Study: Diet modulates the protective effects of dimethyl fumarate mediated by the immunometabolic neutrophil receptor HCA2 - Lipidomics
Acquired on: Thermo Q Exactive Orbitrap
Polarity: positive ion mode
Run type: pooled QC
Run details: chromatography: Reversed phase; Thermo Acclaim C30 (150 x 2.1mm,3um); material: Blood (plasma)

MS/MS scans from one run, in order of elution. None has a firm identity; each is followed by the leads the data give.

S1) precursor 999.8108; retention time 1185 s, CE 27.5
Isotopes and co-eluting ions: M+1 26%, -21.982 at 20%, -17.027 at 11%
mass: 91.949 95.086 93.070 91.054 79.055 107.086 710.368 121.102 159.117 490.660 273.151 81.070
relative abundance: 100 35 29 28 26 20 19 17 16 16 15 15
Ion formula probably C64H107N2O6+. Another ion of the same compound would help confirm this.
Peak formulas, by exact mass: 79.055 = C6H7+; 81.070 = C6H9+; 91.054 = C7H7+; 93.070 = C7H9+; 95.086 = C7H11+; 107.086 = C8H11+; 121.102 = C9H13+; 159.117 = C12H15+; 273.151 = C17H21O3+

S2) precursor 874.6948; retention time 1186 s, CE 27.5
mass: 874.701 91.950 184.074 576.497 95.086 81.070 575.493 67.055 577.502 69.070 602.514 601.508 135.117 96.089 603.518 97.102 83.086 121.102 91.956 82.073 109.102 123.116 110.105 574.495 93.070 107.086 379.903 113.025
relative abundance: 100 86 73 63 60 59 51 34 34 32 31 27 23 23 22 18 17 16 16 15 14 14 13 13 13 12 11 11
Small ions: 135.117 C10H15+, 121.102 C9H13+, 109.102 C8H13+, 107.086 C8H11+, 97.102 C7H13+, 95.086 C7H11+, 93.070 C7H9+, 83.086 C6H11+, 81.070 C6H9+, 69.070 C5H9+, 67.055 C5H7+. The spectrum may be mixed.

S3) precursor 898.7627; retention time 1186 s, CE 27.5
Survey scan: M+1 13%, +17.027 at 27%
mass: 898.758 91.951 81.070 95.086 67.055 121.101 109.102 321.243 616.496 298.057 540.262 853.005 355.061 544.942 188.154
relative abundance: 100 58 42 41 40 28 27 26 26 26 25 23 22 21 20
Ion formula probably C57H102NO6+. What was isolated is the M+2 isotope of that ion.

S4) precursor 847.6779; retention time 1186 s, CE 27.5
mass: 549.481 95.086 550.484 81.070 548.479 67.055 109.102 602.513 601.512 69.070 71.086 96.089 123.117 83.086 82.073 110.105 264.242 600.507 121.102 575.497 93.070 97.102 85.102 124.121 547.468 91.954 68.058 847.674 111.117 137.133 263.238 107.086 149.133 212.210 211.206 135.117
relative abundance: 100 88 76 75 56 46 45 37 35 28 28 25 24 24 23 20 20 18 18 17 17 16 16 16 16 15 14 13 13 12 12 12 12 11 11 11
Ion formula probably C53H92NaO6+. Another ion of the same compound would help confirm this. The spectrum may be mixed.
Peak formulas, by exact mass: 67.055 = C5H7+; 69.070 = C5H9+; 71.086 = C5H11+; 81.070 = C6H9+; 83.086 = C6H11+; 85.102 = C6H13+; 93.070 = C7H9+; 95.086 = C7H11+; 97.102 = C7H13+; 107.086 = C8H11+; 109.102 = C8H13+; 111.117 = C8H15+; 121.102 = C9H13+; 123.117 = C9H15+; 135.117 = C10H15+; 137.133 = C10H17+; 149.133 = C11H17+; 211.206 = C14H27O+; 547.468 = C33H64NaO4+; 847.674 = C53H92NaO6+ (precursor)

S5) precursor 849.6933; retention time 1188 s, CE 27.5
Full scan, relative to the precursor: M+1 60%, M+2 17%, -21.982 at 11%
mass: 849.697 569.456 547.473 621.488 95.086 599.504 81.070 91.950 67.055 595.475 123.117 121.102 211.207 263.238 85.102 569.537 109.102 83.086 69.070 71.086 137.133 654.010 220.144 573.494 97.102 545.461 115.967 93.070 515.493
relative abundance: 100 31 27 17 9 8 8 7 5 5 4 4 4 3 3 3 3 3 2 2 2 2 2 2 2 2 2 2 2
Ion formula probably C53H94NaO6+.
Peak formulas, by exact mass: 67.055 = C5H7+; 69.070 = C5H9+; 71.086 = C5H11+; 81.070 = C6H9+; 83.086 = C6H11+; 85.102 = C6H13+; 93.070 = C7H9+; 95.086 = C7H11+; 97.102 = C7H13+; 109.102 = C8H13+; 121.102 = C9H13+; 123.117 = C9H15+; 137.133 = C10H17+; 211.207 = C14H27O+; 263.238 = C18H31O+; 545.461 = C35H61O4+; 573.494 = C37H65O4+; 621.488 = C39H66NaO4+; 849.697 = C53H94NaO6+ (precursor)

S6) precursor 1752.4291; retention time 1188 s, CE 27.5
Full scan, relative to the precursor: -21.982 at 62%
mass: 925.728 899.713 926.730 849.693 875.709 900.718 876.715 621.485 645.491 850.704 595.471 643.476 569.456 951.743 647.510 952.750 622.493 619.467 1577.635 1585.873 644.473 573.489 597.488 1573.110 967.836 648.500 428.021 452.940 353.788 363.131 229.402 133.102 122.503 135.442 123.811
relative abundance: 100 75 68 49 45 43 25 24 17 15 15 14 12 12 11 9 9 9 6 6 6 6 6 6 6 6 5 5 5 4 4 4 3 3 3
Ion formula probably C112H192NaO12+. Another ion of the same compound would help confirm this. Some main peaks are unassigned, so the spectrum may be mixed.

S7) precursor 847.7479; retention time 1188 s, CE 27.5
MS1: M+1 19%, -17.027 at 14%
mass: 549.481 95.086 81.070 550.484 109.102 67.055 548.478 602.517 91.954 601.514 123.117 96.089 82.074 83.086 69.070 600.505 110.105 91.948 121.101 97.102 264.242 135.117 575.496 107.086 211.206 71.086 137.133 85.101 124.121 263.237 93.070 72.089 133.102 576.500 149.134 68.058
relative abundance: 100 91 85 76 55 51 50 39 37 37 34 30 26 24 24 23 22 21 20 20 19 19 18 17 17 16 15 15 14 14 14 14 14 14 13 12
Ion formula probably C52H99N2O6+. Another ion of the same compound would help confirm this.
Peak formulas, by exact mass: 67.055 = C5H7+; 69.070 = C5H9+; 71.086 = C5H11+; 81.070 = C6H9+; 83.086 = C6H11+; 85.101 = C6H13+; 93.070 = C7H9+; 95.086 = C7H11+; 97.102 = C7H13+; 107.086 = C8H11+; 109.102 = C8H13+; 121.101 = C9H13+; 123.117 = C9H15+; 133.102 = C10H13+; 135.117 = C10H15+; 137.133 = C10H17+; 149.134 = C11H17+; 211.206 = C14H27O+; 263.237 = C18H31O+; 550.484 = C34H64NO4+; 576.500 = C36H66NO4+; 601.514 = C34H69N2O6+; 602.517 = C38H68NO4+

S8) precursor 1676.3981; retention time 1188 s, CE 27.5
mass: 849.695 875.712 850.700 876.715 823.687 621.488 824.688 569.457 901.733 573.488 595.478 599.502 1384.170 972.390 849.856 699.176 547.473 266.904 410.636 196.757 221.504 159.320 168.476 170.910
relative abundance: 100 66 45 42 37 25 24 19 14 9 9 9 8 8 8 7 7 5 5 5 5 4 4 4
Ion formula probably C106H188NaO12+. Another ion of the same compound would help confirm this. Some main peaks are unassigned, so the spectrum may be mixed.
